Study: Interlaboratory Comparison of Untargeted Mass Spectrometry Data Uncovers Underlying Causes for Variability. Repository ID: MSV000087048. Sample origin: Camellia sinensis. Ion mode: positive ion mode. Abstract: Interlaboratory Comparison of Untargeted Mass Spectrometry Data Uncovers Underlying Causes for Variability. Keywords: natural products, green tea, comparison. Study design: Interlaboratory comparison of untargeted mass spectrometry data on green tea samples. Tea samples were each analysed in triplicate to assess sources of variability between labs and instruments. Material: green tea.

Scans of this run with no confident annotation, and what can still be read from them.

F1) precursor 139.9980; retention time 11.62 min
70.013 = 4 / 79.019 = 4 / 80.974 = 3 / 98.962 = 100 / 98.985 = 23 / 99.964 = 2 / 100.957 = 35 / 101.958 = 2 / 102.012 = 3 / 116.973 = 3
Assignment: Likely inorganic or metal-containing ion. (p = 0.80)

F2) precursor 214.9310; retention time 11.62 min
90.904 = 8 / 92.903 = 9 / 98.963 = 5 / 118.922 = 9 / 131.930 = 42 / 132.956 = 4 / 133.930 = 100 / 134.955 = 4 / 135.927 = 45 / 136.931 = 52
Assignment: Likely inorganic or metal-containing ion. (p = 0.65)

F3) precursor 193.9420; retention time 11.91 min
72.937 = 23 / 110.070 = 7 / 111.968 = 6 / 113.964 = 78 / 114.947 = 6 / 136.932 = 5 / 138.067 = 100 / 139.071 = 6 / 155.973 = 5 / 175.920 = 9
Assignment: Likely inorganic or metal-containing ion. (p = 0.80)

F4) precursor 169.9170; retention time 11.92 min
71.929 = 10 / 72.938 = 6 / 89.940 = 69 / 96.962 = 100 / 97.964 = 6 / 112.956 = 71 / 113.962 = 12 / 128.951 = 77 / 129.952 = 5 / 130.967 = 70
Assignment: Likely inorganic or metal-containing ion. (p = 0.80)

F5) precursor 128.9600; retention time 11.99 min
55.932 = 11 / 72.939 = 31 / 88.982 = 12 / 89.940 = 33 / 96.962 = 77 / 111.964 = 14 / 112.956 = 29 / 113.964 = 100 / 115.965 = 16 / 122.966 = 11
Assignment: Likely inorganic or metal-containing ion. (p = 0.80)

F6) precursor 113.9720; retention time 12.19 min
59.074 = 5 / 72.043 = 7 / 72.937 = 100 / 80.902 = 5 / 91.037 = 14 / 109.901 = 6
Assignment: Likely inorganic or metal-containing ion. (p = 0.65)
